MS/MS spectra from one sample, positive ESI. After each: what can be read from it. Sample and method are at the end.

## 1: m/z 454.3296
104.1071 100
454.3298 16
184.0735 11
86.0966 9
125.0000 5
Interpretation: Tentatively the lipid LPC O-14:0 (C22H48NO6P, [M+H]+). Estimated probability 0.54. tR 9.6 min.
Fragment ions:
  454.3298 C22H49NO6P+ precursor
  184.0735 C5H15NO4P+
  125.0000 C2H6O4P+
  104.1071 C5H14NO+
  86.0966 C5H12N+

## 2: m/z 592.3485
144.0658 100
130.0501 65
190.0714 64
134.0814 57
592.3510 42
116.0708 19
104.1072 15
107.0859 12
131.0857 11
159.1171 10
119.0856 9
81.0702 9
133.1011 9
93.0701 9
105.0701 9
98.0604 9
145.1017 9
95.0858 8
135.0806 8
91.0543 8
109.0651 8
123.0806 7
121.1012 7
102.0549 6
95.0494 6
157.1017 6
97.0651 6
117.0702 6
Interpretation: Ion formula probably C32H50NO9+. This scan alone may not settle the call. Estimated probability 0.80. tR 9.8 min.
Fragment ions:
  592.3510 C32H50NO9+ precursor
  190.0714 C7H12NO5+
  159.1171 C12H15+
  157.1017 C12H13+
  145.1017 C11H13+
  144.0658 C6H10NO3+
  135.0806 C9H11O+
  134.0814 C5H12NO3+
  133.1011 C10H13+
  131.0857 C10H11+
  130.0501 C5H8NO3+
  123.0806 C8H11O+
  121.1012 C9H13+
  119.0856 C9H11+
  117.0702 C9H9+
  116.0708 C5H10NO2+
  109.0651 C7H9O+
  107.0859 C8H11+
  105.0701 C8H9+
  104.1072 C5H14NO+
  102.0549 C4H8NO2+
  98.0604 C5H8NO+
  97.0651 C6H9O+
  95.0858 C7H11+
  95.0494 C6H7O+
  93.0701 C7H9+
  91.0543 C7H7+
  81.0702 C6H9+

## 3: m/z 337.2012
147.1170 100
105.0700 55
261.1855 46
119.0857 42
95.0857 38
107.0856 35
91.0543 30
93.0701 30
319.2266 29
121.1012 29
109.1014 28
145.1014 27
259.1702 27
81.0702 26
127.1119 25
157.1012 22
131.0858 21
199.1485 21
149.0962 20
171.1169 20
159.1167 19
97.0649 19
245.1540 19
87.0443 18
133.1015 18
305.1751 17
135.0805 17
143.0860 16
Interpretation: Ion C19H29O5+, likely [M+H]+ of C19H28O5; structure open. Estimated probability 0.70. tR 9.8 min.
Fragment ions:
  305.1751 C18H25O4+ loss of CH4O
  261.1855 C17H25O2+ loss of C2H4O3
  259.1702 C17H23O2+ loss of C2H6O3
  245.1540 C16H21O2+ loss of C3H8O3
  199.1485 C15H19+
  171.1169 C13H15+
  159.1167 C12H15+
  157.1012 C12H13+
  149.0962 C10H13O+
  147.1170 C11H15+
  145.1014 C11H13+
  143.0860 C11H11+
  135.0805 C9H11O+
  133.1015 C10H13+
  131.0858 C10H11+
  127.1119 C8H15O+
  121.1012 C9H13+
  119.0857 C9H11+
  109.1014 C8H13+
  107.0856 C8H11+
  105.0700 C8H9+
  97.0649 C6H9O+
  95.0857 C7H11+
  93.0701 C7H9+
  91.0543 C7H7+
  87.0443 C4H7O2+
  81.0702 C6H9+

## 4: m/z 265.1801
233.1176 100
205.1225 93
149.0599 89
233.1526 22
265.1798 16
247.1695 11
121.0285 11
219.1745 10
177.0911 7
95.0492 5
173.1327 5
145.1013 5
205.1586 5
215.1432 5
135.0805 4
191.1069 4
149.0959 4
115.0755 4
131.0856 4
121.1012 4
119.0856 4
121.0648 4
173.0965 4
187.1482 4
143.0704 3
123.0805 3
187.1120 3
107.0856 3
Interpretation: Ion C16H25O3+, likely [M+H]+ of C16H24O3; structure open. Estimated probability 0.83. tR 9.6 min.
Fragment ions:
  265.1798 C16H25O3+ precursor
  247.1695 C16H23O2+ loss of H2O
  219.1745 C15H23O+ loss of CH2O2
  215.1432 C15H19O+ loss of CH6O2
  205.1586 C14H21O+ loss of C2H4O2
  205.1225 C13H17O2+ loss of C3H8O
  191.1069 C12H15O2+ loss of C4H10O
  177.0911 C11H13O2+ loss of C5H12O
  173.1327 C13H17+ loss of C3H8O3
  149.0959 C10H13O+
  149.0599 C9H9O2+
  145.1013 C11H13+
  135.0805 C9H11O+
  121.0285 C7H5O2+
  115.0755 C6H11O2+
  95.0492 C6H7O+

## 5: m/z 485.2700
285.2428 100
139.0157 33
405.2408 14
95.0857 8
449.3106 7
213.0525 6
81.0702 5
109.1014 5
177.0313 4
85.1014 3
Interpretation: Fragments with one fitting formula: 95.0857 C7H11+, 81.0702 C6H9+. tR 9.5 min.

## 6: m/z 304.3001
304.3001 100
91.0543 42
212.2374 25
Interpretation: Benzododecinium, CCCCCCCCCCCC[N+](C)(C)Cc1ccccc1 or a close isomer (C21H38N, [M]+). Class: Benzene and substituted derivatives. Estimated probability 0.97. tR 9.7 min.
Possible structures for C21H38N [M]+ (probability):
  Benzododecinium, CCCCCCCCCCCC[N+](C)(C)Cc1ccccc1: 0.97
  none of these: 0.03
Fragment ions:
  304.3001 C21H38N+ precursor
  212.2374 C14H30N+ loss of C7H8
  91.0543 C7H7+

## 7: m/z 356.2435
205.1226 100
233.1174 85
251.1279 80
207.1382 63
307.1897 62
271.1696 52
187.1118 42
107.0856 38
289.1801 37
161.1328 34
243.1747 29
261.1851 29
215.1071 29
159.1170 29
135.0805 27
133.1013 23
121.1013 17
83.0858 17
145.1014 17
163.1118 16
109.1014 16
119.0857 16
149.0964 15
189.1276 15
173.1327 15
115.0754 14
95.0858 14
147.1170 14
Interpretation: Likely calcium adduct ion: CaC14H37N4O2Na+. Estimated probability 0.50. tR 9.6 min.

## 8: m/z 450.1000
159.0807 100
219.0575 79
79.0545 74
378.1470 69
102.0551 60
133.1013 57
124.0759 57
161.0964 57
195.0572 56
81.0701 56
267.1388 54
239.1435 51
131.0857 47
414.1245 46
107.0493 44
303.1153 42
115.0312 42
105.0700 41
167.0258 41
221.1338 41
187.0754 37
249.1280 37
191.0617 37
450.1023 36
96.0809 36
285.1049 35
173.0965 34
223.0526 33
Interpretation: Losses from the precursor: HCl to 414.1245. Fragments with one fitting formula: 133.1013 C10H13+, 131.0857 C10H11+, 124.0759 C7H10NO+, 107.0493 C7H7O+, 105.0700 C8H9+, 102.0551 C4H8NO2+, 96.0809 C6H10N+, 81.0701 C6H9+, 79.0545 C6H7+. tR 9.6 min.

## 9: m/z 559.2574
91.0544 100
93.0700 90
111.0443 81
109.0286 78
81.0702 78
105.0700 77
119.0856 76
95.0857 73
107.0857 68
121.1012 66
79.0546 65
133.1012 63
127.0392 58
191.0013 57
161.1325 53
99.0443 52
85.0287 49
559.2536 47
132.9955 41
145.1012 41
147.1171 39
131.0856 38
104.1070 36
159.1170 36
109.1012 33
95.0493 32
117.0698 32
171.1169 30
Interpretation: Fragments with one fitting formula: 171.1169 C13H15+, 161.1325 C12H17+, 159.1170 C12H15+, 147.1171 C11H15+, 145.1012 C11H13+, 133.1012 C10H13+, 131.0856 C10H11+, 127.0392 C6H7O3+, 121.1012 C9H13+, 119.0856 C9H11+, 117.0698 C9H9+, 111.0443 C6H7O2+, 109.1012 C8H13+, 109.0286 C6H5O2+, 107.0857 C8H11+, 105.0700 C8H9+, 104.1070 C5H14NO+, 99.0443 C5H7O2+, 95.0857 C7H11+, 95.0493 C6H7O+, 93.0700 C7H9+, 91.0544 C7H7+, 85.0287 C4H5O2+, 81.0702 C6H9+, 79.0546 C6H7+. tR 9.8 min.

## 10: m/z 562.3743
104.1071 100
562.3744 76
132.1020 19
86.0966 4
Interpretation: Ion formula probably C32H52NO7+. Class: Glycerolipids. Estimated probability 0.85. tR 9.8 min.
Fragment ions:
  562.3744 C32H52NO7+ precursor
  132.1020 C6H14NO2+
  104.1071 C5H14NO+

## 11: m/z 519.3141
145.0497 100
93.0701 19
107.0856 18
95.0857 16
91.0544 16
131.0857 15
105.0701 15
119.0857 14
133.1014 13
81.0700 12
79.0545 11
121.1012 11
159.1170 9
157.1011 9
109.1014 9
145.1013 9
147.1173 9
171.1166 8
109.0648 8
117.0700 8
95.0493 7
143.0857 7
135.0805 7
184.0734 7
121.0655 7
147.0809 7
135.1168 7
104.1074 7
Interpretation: Tentative formulas, best first: C30H47O5S+ (100% of fragment height). Under C30H47O5S+: fragment formulas: 171.1166 C13H15+, 159.1170 C12H15+, 157.1011 C12H13+, 147.1173 C11H15+, 147.0809 C10H11O+, 145.1013 C11H13+, 145.0497 C6H9O4+, 143.0857 C11H11+, 135.1168 C10H15+, 135.0805 C9H11O+, 133.1014 C10H13+, 131.0857 C10H11+, 121.1012 C9H13+, 121.0655 C8H9O+, 119.0857 C9H11+, 117.0700 C9H9+, 109.1014 C8H13+, 109.0648 C7H9O+, 107.0856 C8H11+, 105.0701 C8H9+, 95.0857 C7H11+, 95.0493 C6H7O+, 93.0701 C7H9+, 91.0544 C7H7+, 81.0700 C6H9+, 79.0545 C6H7+. tR 9.8 min.

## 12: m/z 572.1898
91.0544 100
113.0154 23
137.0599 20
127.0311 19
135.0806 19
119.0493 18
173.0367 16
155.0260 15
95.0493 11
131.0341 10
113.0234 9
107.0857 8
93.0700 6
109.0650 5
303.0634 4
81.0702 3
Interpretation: Fragments with one fitting formula: 137.0599 C8H9O2+, 135.0806 C9H11O+, 131.0341 C5H7O4+, 113.0234 C5H5O3+, 109.0650 C7H9O+, 107.0857 C8H11+, 95.0493 C6H7O+, 93.0700 C7H9+, 91.0544 C7H7+. Tentative formulas, best first: C25H35NO12P+ (100% of fragment height). tR 9.8 min.

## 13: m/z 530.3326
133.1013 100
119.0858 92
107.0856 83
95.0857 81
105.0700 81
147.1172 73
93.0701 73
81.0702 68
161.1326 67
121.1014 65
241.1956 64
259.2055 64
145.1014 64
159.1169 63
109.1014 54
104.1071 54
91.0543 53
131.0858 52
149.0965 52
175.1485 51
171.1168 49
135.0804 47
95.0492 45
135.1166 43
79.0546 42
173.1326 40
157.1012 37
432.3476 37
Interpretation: Composition C27H48NO9+; not identified further. This scan alone may not settle the call. Estimated probability 0.95. tR 9.7 min.
Fragment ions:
  259.2055 C18H27O+
  241.1956 C18H25+
  175.1485 C13H19+
  173.1326 C13H17+
  171.1168 C13H15+
  161.1326 C12H17+
  159.1169 C12H15+
  157.1012 C12H13+
  149.0965 C10H13O+
  147.1172 C11H15+
  145.1014 C11H13+
  135.1166 C10H15+
  135.0804 C9H11O+
  133.1013 C10H13+
  131.0858 C10H11+
  121.1014 C9H13+
  119.0858 C9H11+
  109.1014 C8H13+
  107.0856 C8H11+
  105.0700 C8H9+
  95.0857 C7H11+
  95.0492 C6H7O+
  93.0701 C7H9+
  91.0543 C7H7+
  81.0702 C6H9+
  79.0546 C6H7+

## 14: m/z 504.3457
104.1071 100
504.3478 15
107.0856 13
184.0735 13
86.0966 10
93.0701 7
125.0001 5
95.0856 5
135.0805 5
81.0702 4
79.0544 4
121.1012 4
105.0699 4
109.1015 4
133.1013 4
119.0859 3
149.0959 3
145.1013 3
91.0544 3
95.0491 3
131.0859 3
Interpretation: Likely the lipid LPC O-18:3 (C26H50NO6P, [M+H]+). Estimated probability 0.70. tR 9.7 min.
Fragment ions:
  504.3478 C26H51NO6P+ precursor
  184.0735 C5H15NO4P+
  135.0805 C9H11O+
  125.0001 C2H6O4P+
  121.1012 C9H13+
  107.0856 C8H11+
  104.1071 C5H14NO+
  95.0856 C7H11+
  93.0701 C7H9+
  86.0966 C5H12N+
  81.0702 C6H9+
  79.0544 C6H7+

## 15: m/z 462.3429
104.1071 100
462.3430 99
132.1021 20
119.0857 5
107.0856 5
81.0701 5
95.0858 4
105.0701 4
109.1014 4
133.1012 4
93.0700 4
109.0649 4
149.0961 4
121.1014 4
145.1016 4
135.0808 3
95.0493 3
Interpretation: Tentatively LDGCC 14:0, CCCCCCCCCCCCCC(=O)OCC(O)COC(OCC[N+](C)(C)C)C(=O)[O-] or a related isomer (C24H47NO7, [M+H]+). Estimated probability 0.64. tR 9.5 min.
Possible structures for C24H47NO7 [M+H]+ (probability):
  LDGCC 14:0, CCCCCCCCCCCCCC(=O)OCC(O)COC(OCC[N+](C)(C)C)C(=O)[O-]: 0.43
  none of these: 0.57
Fragment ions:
  462.3430 C24H48NO7+ precursor
  132.1021 C6H14NO2+
  119.0857 C9H11+
  107.0856 C8H11+
  104.1071 C5H14NO+
  95.0858 C7H11+
  81.0701 C6H9+

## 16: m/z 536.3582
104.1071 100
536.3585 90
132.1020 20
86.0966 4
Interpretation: [M+H]+ of C30H49NO7; probably LDGCC 20:5, CCC=CCC=CCC=CCC=CCC=CCCCC(=O)OCC(O)COC(OCC[N+](C)(C)C)C(=O)[O-] or a near isomer. Estimated probability 0.78. tR 9.6 min.
Possible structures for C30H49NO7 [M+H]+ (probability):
  LDGCC 20:5, CCC=CCC=CCC=CCC=CCC=CCCCC(=O)OCC(O)COC(OCC[N+](C)(C)C)C(=O)[O-]: 0.24
  none of these: 0.76
Fragment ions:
  536.3585 C30H50NO7+ precursor
  132.1020 C6H14NO2+
  104.1071 C5H14NO+

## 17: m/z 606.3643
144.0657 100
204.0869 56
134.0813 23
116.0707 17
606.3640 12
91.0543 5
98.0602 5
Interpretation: Tentative formulas, best first: C33H52NO9+ (100% of fragment height). Under C33H52NO9+: fragments: 204.0869 C8H14NO5+, 91.0543 C7H7+. tR 9.8 min.

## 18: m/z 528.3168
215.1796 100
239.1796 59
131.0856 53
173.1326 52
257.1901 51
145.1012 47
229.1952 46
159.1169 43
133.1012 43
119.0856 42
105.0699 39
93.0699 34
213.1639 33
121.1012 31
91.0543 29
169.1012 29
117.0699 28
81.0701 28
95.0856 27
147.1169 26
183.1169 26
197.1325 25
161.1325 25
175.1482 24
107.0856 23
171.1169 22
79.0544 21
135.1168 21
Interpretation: Ion formula probably C27H46NO9+. Estimated probability 0.60. tR 9.6 min.
Fragment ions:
  257.1901 C18H25O+
  239.1796 C18H23+
  229.1952 C17H25+
  215.1796 C16H23+
  213.1639 C16H21+
  197.1325 C15H17+
  183.1169 C14H15+
  175.1482 C13H19+
  173.1326 C13H17+
  171.1169 C13H15+
  169.1012 C13H13+
  161.1325 C12H17+
  159.1169 C12H15+
  147.1169 C11H15+
  145.1012 C11H13+
  135.1168 C10H15+
  133.1012 C10H13+
  131.0856 C10H11+
  121.1012 C9H13+
  119.0856 C9H11+
  117.0699 C9H9+
  107.0856 C8H11+
  105.0699 C8H9+
  95.0856 C7H11+
  93.0699 C7H9+
  91.0543 C7H7+
  81.0701 C6H9+
  79.0544 C6H7+

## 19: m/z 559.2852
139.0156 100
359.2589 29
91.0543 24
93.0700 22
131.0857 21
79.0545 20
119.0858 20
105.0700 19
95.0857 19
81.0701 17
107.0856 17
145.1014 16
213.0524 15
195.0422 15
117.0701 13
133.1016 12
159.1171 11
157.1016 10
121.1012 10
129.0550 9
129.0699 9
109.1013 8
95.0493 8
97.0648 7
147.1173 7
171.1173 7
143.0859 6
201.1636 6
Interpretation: Ion formula probably C28H48O7PS+. Estimated probability 0.85. tR 9.6 min.
Fragment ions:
  359.2589 C23H35O3+
  213.0524 C6H14O6P+
  201.1636 C15H21+
  195.0422 C6H12O5P+
  171.1173 C13H15+
  159.1171 C12H15+
  157.1016 C12H13+
  147.1173 C11H15+
  145.1014 C11H13+
  143.0859 C11H11+
  139.0156 C3H8O4P+
  133.1016 C10H13+
  131.0857 C10H11+
  129.0699 C10H9+
  129.0550 C6H9O3+
  121.1012 C9H13+
  119.0858 C9H11+
  117.0701 C9H9+
  109.1013 C8H13+
  107.0856 C8H11+
  105.0700 C8H9+
  97.0648 C6H9O+
  95.0857 C7H11+
  95.0493 C6H7O+
  93.0700 C7H9+
  91.0543 C7H7+
  81.0701 C6H9+
  79.0545 C6H7+

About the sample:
Source given for the study: Ocean Environmental Samples
Instrument: Q Exactive
Study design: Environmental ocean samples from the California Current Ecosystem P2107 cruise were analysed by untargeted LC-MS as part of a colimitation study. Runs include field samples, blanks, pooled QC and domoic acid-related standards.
Method: Q Exactive
Project: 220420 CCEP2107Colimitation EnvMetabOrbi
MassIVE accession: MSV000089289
